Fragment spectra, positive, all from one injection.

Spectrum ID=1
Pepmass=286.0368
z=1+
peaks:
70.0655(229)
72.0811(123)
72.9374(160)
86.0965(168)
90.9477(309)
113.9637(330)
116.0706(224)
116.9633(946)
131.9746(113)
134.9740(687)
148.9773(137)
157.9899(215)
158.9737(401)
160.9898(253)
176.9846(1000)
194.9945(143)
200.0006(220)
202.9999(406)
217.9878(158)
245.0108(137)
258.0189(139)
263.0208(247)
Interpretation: Reads as iron adduct ion (FeC10H16NO5+). Confidence 0.82. RT 94 s.

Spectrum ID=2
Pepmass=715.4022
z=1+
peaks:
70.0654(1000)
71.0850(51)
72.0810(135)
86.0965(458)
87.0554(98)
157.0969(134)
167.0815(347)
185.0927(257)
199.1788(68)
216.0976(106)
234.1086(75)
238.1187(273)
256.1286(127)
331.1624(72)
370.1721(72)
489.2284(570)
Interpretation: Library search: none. Formula: undetermined. Small ions: 167.0815 C8H11N2O2+, 87.0554 C3H7N2O+, 86.0965 C5H12N+, 72.0810 C4H10N+, 71.0850 C5H11+, 70.0654 C4H8N+. RT 102 s.

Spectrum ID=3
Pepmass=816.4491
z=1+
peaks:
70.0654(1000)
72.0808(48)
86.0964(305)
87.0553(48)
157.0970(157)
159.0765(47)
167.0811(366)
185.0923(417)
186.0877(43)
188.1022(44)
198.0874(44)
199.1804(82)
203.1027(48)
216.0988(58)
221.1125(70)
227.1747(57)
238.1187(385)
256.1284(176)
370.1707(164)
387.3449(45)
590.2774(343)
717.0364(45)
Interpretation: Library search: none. Formula: undetermined. Small ions: 86.0964 C5H12N+, 70.0654 C4H8N+. RT 103 s.

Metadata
Source given for the study: environmental samples
Instrument: Q Exactive
Preparation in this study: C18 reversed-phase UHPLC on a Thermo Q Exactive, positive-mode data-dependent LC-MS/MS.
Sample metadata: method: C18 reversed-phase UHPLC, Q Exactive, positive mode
Study: EMP 500 Metabolomics
